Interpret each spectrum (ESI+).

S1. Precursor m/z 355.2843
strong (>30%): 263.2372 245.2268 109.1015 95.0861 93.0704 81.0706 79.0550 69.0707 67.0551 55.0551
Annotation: Likely formula C21H38O4 ([M+H]+, ion C21H39O4+). Collision energy 27.5.
Peak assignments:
55.0551 C4H7+
67.0551 C5H7+
69.0707 C5H9+
79.0550 C6H7+
81.0706 C6H9+
93.0704 C7H9+
95.0861 C7H11+
109.1015 C8H13+
245.2268 C18H29+
263.2372 C18H31O+ (C3H8O3 lost)

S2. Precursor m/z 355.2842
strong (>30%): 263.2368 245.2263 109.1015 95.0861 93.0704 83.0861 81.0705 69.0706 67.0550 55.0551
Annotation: By mass alone: 109.1015 C8H13+, 95.0861 C7H11+, 93.0704 C7H9+, 83.0861 C6H11+, 81.0705 C6H9+. Collision energy 27.5.

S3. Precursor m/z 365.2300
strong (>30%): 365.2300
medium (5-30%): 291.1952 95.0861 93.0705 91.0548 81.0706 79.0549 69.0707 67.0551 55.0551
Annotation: By mass alone: 95.0861 C7H11+, 93.0705 C7H9+, 91.0548 C7H7+, 81.0706 C6H9+. Often a marker: 91.0548 (benzyl or tropylium); isomers are possible. Collision energy 27.5.

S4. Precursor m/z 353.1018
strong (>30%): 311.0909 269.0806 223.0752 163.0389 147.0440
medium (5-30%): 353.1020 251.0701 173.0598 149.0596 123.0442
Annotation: Likely formula C20H16O6 ([M+H]+, ion C20H17O6+). Collision energy 27.5.
Peak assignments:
123.0442 C7H7O2+
147.0440 C9H7O2+
149.0596 C9H9O2+
163.0389 C9H7O3+
173.0598 C11H9O2+
223.0752 C15H11O2+
251.0701 C16H11O3+
269.0806 C16H13O4+ (C4H4O2 lost)
311.0909 C18H15O5+ (C2H2O lost)
353.1020 C20H17O6+ (precursor)

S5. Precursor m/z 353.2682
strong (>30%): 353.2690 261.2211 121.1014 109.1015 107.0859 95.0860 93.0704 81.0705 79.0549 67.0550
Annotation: A weak lead: MG 18:3, C21H36O4, [M+H]+. Collision energy 27.5.
Peak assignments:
67.0550 C5H7+
79.0549 C6H7+
81.0705 C6H9+
93.0704 C7H9+
95.0860 C7H11+
107.0859 C8H11+
109.1015 C8H13+
121.1014 C9H13+
261.2211 C18H29O+ (C3H8O3 lost)
353.2690 C21H37O4+ (precursor)

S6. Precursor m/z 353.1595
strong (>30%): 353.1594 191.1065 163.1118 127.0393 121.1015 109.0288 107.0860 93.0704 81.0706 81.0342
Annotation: Likely formula C18H24O7 ([M+H]+, ion C18H25O7+). Collision energy 27.5.
Peak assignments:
81.0342 C5H5O+
81.0706 C6H9+
93.0704 C7H9+
107.0860 C8H11+
109.0288 C6H5O2+
121.1015 C9H13+
127.0393 C6H7O3+
163.1118 C11H15O+
191.1065 C12H15O2+
353.1594 C18H25O7+ (precursor)

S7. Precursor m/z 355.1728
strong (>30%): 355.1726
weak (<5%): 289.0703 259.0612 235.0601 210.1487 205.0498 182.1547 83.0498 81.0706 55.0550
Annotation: Ion formula probably C16H28NaO7+. This spectrum alone may not be enough to confirm it. Collision energy 27.5.

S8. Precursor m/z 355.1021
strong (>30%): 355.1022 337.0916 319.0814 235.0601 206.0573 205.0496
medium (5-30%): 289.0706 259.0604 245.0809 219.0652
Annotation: Tentatively Biflorin, Cc1cc(=O)c2c(O)c(C3OC(CO)C(O)C(O)C3O)c(O)cc2o1 or a related isomer (C16H18O9, [M+H]+). Collision energy 27.5.
Chance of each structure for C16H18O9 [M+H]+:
Biflorin, Cc1cc(=O)c2c(O)c(C3OC(CO)C(O)C(O)C3O)c(O)cc2o1 (0.37)
Isobiflorin, Cc1cc(=O)c2c(O)cc(O)c(C3OC(CO)C(O)C(O)C3O)c2o1 (0.21)
not listed (0.42)
Peak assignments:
205.0496 C11H9O4+
206.0573 C11H10O4+•
219.0652 C12H11O4+
235.0601 C12H11O5+
245.0809 C14H13O4+
259.0604 C14H11O5+ (C2H8O4 lost)
289.0706 C15H13O6+ (CH6O3 lost)
319.0814 C16H15O7+ (2 H2O lost)
337.0916 C16H17O8+ (H2O lost)
355.1022 C16H19O9+ (precursor)

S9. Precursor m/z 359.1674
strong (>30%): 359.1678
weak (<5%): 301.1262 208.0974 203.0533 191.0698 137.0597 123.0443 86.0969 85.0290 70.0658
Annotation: By mass alone: 123.0443 C7H7O2+, 86.0969 C5H12N+, 85.0290 C4H5O2+, 70.0658 C4H8N+. Often a marker: 86.0969 (leucine or isoleucine immonium), 70.0658 (proline immonium); isomers are possible. Collision energy 27.5.

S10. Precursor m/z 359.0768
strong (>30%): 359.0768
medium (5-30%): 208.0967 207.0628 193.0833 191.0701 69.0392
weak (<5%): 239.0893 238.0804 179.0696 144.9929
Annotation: Unknown. Collision energy 27.5.

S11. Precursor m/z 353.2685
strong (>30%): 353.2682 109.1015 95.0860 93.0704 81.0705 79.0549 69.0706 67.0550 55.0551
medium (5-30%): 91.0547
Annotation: A weak lead: MG 18:3, C21H36O4, [M+H]+. Collision energy 27.5.
Peak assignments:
55.0551 C4H7+
67.0550 C5H7+
69.0706 C5H9+
79.0549 C6H7+
81.0705 C6H9+
91.0547 C7H7+
93.0704 C7H9+
95.0860 C7H11+
109.1015 C8H13+
353.2682 C21H37O4+ (precursor)

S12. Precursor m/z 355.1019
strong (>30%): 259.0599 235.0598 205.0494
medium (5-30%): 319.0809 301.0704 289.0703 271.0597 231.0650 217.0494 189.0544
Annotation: Tentatively Biflorin, Cc1cc(=O)c2c(O)c(C3OC(CO)C(O)C(O)C3O)c(O)cc2o1 or a related isomer (C16H18O9, [M+H]+). Collision energy 27.5.
Chance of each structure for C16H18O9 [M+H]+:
Biflorin, Cc1cc(=O)c2c(O)c(C3OC(CO)C(O)C(O)C3O)c(O)cc2o1 (0.37)
Isobiflorin, Cc1cc(=O)c2c(O)cc(O)c(C3OC(CO)C(O)C(O)C3O)c2o1 (0.21)
not listed (0.42)
Peak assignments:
189.0544 C11H9O3+
205.0494 C11H9O4+
217.0494 C12H9O4+
231.0650 C13H11O4+
235.0598 C12H11O5+
259.0599 C14H11O5+ (C2H8O4 lost)
271.0597 C15H11O5+ (CH8O4 lost)
289.0703 C15H13O6+ (CH6O3 lost)
301.0704 C16H13O6+ (3 H2O lost)
319.0809 C16H15O7+ (2 H2O lost)

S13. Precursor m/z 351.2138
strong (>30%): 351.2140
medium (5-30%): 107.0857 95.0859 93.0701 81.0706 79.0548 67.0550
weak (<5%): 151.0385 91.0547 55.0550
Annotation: By mass alone: 107.0857 C8H11+, 95.0859 C7H11+, 93.0701 C7H9+, 91.0547 C7H7+, 79.0548 C6H7+. Often a marker: 91.0547 (benzyl or tropylium); isomers are possible. Collision energy 27.5.

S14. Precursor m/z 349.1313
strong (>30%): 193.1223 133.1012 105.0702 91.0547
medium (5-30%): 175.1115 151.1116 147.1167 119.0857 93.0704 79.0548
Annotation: Ranked ion formulas (unconfirmed): C15H25O7S+ 0.86. Under C15H25O7S+: fragment formulas: 193.1223 C12H17O2+, 175.1115 C12H15O+, 151.1116 C10H15O+, 147.1167 C11H15+, 133.1012 C10H13+, 119.0857 C9H11+, 105.0702 C8H9+, 93.0704 C7H9+, 91.0547 C7H7+, 79.0548 C6H7+. Collision energy 27.5.

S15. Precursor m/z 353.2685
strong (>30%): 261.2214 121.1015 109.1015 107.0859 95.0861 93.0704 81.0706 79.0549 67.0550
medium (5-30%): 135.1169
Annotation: A weak lead: MG 18:3, C21H36O4, [M+H]+. Collision energy 27.5.
Peak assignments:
67.0550 C5H7+
79.0549 C6H7+
81.0706 C6H9+
93.0704 C7H9+
95.0861 C7H11+
107.0859 C8H11+
109.1015 C8H13+
121.1015 C9H13+
135.1169 C10H15+
261.2214 C18H29O+ (C3H8O3 lost)

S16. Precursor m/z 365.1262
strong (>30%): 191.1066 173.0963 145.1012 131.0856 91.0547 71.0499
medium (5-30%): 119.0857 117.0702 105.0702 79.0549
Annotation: By mass alone: 145.1012 C11H13+, 131.0856 C10H11+, 119.0857 C9H11+, 117.0702 C9H9+, 105.0702 C8H9+, 91.0547 C7H7+, 79.0549 C6H7+. Often a marker: 91.0547 (benzyl or tropylium); isomers are possible. Collision energy 27.5.

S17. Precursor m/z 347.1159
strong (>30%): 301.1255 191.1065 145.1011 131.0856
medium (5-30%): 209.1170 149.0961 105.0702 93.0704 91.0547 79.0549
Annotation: Likely formula C15H22O7S ([M+H]+, ion C15H23O7S+). Collision energy 27.5.
Peak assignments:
79.0549 C6H7+
91.0547 C7H7+
93.0704 C7H9+
105.0702 C8H9+
131.0856 C10H11+
145.1011 C11H13+
149.0961 C10H13O+
191.1065 C12H15O2+
209.1170 C12H17O3+

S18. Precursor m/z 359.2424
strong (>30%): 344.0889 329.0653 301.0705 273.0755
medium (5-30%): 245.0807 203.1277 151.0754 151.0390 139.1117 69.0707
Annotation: By mass alone: 139.1117 C9H15O+. Collision energy 27.5.

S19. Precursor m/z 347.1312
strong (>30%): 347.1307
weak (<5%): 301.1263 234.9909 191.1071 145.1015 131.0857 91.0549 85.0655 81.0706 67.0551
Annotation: Ion formula probably C19H23O4S+. Collision energy 27.5.
Peak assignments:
67.0551 C5H7+
81.0706 C6H9+
85.0655 C5H9O+
91.0549 C7H7+
131.0857 C10H11+
145.1015 C11H13+
191.1071 C12H15O2+
301.1263 C18H21O2S+ (CH2O2 lost)
347.1307 C19H23O4S+ (precursor)

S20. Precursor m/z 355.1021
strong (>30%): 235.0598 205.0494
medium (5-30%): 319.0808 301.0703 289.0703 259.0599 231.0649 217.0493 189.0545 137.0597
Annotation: Tentatively Biflorin, Cc1cc(=O)c2c(O)c(C3OC(CO)C(O)C(O)C3O)c(O)cc2o1 or a related isomer (C16H18O9, [M+H]+). Collision energy 27.5.
Chance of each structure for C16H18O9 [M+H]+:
Biflorin, Cc1cc(=O)c2c(O)c(C3OC(CO)C(O)C(O)C3O)c(O)cc2o1 (0.37)
Isobiflorin, Cc1cc(=O)c2c(O)cc(O)c(C3OC(CO)C(O)C(O)C3O)c2o1 (0.21)
not listed (0.42)
Peak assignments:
137.0597 C8H9O2+
189.0545 C11H9O3+
205.0494 C11H9O4+
217.0493 C12H9O4+
231.0649 C13H11O4+
235.0598 C12H11O5+
259.0599 C14H11O5+ (C2H8O4 lost)
289.0703 C15H13O6+ (CH6O3 lost)
301.0703 C16H13O6+ (3 H2O lost)
319.0808 C16H15O7+ (2 H2O lost)

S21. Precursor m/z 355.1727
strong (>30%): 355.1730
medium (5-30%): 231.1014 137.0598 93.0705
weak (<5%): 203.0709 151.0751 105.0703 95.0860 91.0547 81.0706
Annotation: By mass alone: 105.0703 C8H9+, 95.0860 C7H11+, 93.0705 C7H9+, 91.0547 C7H7+, 81.0706 C6H9+. Often a marker: 91.0547 (benzyl or tropylium); isomers are possible. Ranked ion formulas (unconfirmed): C16H28NaO7+ 0.26. Collision energy 27.5.

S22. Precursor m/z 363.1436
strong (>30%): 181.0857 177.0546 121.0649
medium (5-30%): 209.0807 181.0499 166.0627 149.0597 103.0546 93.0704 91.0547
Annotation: Tentatively 1,2-bis(4-hydroxy-3,5-dimethoxyphenyl)propan-1-one, COc1cc(C(=O)C(C)c2cc(OC)c(O)c(OC)c2)cc(OC)c1O (C19H22O7, [M+H]+). Likely class: Stilbenes. Collision energy 27.5.
Chance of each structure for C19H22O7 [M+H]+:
1,2-bis(4-hydroxy-3,5-dimethoxyphenyl)propan-1-one, COc1cc(C(=O)C(C)c2cc(OC)c(O)c(OC)c2)cc(OC)c1O (0.63)
not listed (0.37)
Peak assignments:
91.0547 C7H7+
93.0704 C7H9+
103.0546 C8H7+
121.0649 C8H9O+
149.0597 C9H9O2+
177.0546 C10H9O3+
181.0499 C9H9O4+
181.0857 C10H13O3+
209.0807 C11H13O4+

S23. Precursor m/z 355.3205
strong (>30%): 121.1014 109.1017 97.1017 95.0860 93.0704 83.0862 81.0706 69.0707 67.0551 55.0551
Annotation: Likely formula C22H42O3 ([M+H]+, ion C22H43O3+). Collision energy 27.5.
Peak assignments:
55.0551 C4H7+
67.0551 C5H7+
69.0707 C5H9+
81.0706 C6H9+
83.0862 C6H11+
93.0704 C7H9+
95.0860 C7H11+
97.1017 C7H13+
109.1017 C8H13+
121.1014 C9H13+

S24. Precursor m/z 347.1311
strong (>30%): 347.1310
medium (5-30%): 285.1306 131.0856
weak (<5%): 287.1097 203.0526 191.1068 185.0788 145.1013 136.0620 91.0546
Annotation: Neutral losses: C2H4O2 to 287.1097, C6H10O5 to 185.0788. By mass alone: 145.1013 C11H13+, 136.0620 C5H6N5+, 131.0856 C10H11+, 91.0546 C7H7+. Often a marker: 136.0620 (protonated adenine), 91.0546 (benzyl or tropylium); isomers are possible. Ranked ion formulas (unconfirmed): C19H23O4S+ 0.43; C13H24NaO9+ 0.31. Collision energy 27.5.

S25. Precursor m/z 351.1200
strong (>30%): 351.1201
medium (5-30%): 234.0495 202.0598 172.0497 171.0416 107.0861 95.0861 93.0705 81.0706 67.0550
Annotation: By mass alone: 107.0861 C8H11+, 95.0861 C7H11+, 93.0705 C7H9+, 81.0706 C6H9+. Ranked ion formulas (unconfirmed): C14H24O8P+ 0.35; C19H20NaO5+ 0.20. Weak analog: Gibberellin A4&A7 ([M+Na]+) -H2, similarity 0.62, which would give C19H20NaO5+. Collision energy 27.5.

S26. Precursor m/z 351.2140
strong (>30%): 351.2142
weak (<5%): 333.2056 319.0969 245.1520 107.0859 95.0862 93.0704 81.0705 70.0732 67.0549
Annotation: Ion formula probably C18H32NaO5+. Collision energy 27.5.
Peak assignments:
67.0549 C5H7+
81.0705 C6H9+
93.0704 C7H9+
95.0862 C7H11+
107.0859 C8H11+
245.1520 C14H22NaO2+
351.2142 C18H32NaO5+ (precursor)

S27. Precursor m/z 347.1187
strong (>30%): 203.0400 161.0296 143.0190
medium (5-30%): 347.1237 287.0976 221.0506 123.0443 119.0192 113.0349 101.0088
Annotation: Neutral losses: C2H4O2 to 287.0976. By mass alone: 123.0443 C7H7O2+, 113.0349 C4H5N2O2+. Collision energy 27.5.

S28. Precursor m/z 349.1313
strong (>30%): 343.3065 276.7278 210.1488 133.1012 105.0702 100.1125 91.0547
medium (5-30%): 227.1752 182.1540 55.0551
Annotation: By mass alone: 133.1012 C10H13+, 105.0702 C8H9+, 100.1125 C6H14N+, 91.0547 C7H7+. Often a marker: 91.0547 (benzyl or tropylium); isomers are possible. Collision energy 27.5.

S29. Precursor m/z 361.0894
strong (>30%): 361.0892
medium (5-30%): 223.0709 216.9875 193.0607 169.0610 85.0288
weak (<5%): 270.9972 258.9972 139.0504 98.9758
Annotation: By mass alone: 169.0610 C7H9N2O3+, 139.0504 C6H7N2O2+, 85.0288 C4H5O2+. Collision energy 27.5.

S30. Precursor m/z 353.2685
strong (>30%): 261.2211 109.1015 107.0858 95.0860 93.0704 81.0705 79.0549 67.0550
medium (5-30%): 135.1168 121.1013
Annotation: A weak lead: MG 18:3, C21H36O4, [M+H]+. Collision energy 27.5.
Peak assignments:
67.0550 C5H7+
79.0549 C6H7+
81.0705 C6H9+
93.0704 C7H9+
95.0860 C7H11+
107.0858 C8H11+
109.1015 C8H13+
121.1013 C9H13+
135.1168 C10H15+
261.2211 C18H29O+ (C3H8O3 lost)

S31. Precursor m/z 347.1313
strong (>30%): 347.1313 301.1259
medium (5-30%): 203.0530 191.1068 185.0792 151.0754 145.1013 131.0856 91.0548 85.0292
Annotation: Neutral losses: CH2O2 to 301.1259. Ranked ion formulas (unconfirmed): C19H23O4S+ 0.63; C13H24NaO9+ 0.32. Top candidate: [M+H]+ of C19H22O4S. Under C19H23O4S+: assigned ions: 301.1259 C18H21O2S+, 203.0530 C12H11OS+, 191.1068 C12H15O2+, 151.0754 C9H11O2+, 145.1013 C11H13+, 131.0856 C10H11+, 91.0548 C7H7+, 85.0292 C4H5O2+. Collision energy 27.5.

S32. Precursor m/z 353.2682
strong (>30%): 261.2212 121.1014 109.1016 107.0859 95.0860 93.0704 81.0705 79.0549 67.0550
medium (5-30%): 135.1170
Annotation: A weak lead: MG 18:3, C21H36O4, [M+H]+. Collision energy 27.5.
Peak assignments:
67.0550 C5H7+
79.0549 C6H7+
81.0705 C6H9+
93.0704 C7H9+
95.0860 C7H11+
107.0859 C8H11+
109.1016 C8H13+
121.1014 C9H13+
135.1170 C10H15+
261.2212 C18H29O+ (C3H8O3 lost)

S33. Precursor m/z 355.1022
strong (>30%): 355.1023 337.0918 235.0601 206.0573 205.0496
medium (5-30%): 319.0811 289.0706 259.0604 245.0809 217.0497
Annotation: Tentatively Biflorin, Cc1cc(=O)c2c(O)c(C3OC(CO)C(O)C(O)C3O)c(O)cc2o1 or a related isomer (C16H18O9, [M+H]+). Collision energy 27.5.
Chance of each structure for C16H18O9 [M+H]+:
Biflorin, Cc1cc(=O)c2c(O)c(C3OC(CO)C(O)C(O)C3O)c(O)cc2o1 (0.37)
Isobiflorin, Cc1cc(=O)c2c(O)cc(O)c(C3OC(CO)C(O)C(O)C3O)c2o1 (0.21)
not listed (0.42)
Peak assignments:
205.0496 C11H9O4+
206.0573 C11H10O4+•
217.0497 C12H9O4+
235.0601 C12H11O5+
245.0809 C14H13O4+
259.0604 C14H11O5+ (C2H8O4 lost)
289.0706 C15H13O6+ (CH6O3 lost)
319.0811 C16H15O7+ (2 H2O lost)
337.0918 C16H17O8+ (H2O lost)
355.1023 C16H19O9+ (precursor)

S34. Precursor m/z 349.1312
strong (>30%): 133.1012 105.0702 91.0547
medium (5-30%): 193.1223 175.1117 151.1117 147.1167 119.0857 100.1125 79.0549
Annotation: Ranked ion formulas (unconfirmed): C18H22ClN2O3+ 0.59. Top candidate: [M+H]+ of C18H21ClN2O3. Under C18H22ClN2O3+: main product ions: 193.1223 C12H17O2+, 175.1117 C12H15O+, 151.1117 C10H15O+, 147.1167 C11H15+, 133.1012 C10H13+, 119.0857 C9H11+, 105.0702 C8H9+, 100.1125 C6H14N+, 91.0547 C7H7+, 79.0549 C6H7+. Collision energy 27.5.

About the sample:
Source given for the study: Callistemon rigidus
Instrument: Q Exactive
Study: Reference metabolome of Callistemon rigidus, several tissues, redundant spectra removed
